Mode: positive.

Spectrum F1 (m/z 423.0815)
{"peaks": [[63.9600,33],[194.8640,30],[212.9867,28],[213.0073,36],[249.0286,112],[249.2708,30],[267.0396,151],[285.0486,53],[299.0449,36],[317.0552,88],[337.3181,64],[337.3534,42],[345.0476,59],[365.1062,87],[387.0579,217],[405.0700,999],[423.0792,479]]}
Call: Precursor loses H2O to 405.0700. Candidate ion formulas, none certain: C19H14F3N2O6+ (73% of fragment height). Retention time: 1.9 min.

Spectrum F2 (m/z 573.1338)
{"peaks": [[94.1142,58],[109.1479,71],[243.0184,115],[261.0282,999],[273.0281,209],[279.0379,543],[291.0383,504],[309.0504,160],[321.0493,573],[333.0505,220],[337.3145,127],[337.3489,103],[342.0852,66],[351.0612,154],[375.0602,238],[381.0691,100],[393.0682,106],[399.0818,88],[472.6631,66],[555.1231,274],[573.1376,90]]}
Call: Precursor loses H2O to 555.1231. Candidate ion formulas, none certain: C26H25N2O13+ (84% of fragment height). Retention time: 1.9 min.

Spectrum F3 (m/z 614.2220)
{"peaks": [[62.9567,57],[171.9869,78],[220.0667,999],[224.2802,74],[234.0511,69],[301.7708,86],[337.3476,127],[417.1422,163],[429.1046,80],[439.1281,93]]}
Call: Tentative composition C29H37NNaO12+. This ion alone may not settle the call. Some main peaks are unassigned, so the spectrum may be mixed. Retention time: 1.8 min.

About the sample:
Sample origin: Zamia pumila
Acquired on: Orbitrap Fusion
Sample: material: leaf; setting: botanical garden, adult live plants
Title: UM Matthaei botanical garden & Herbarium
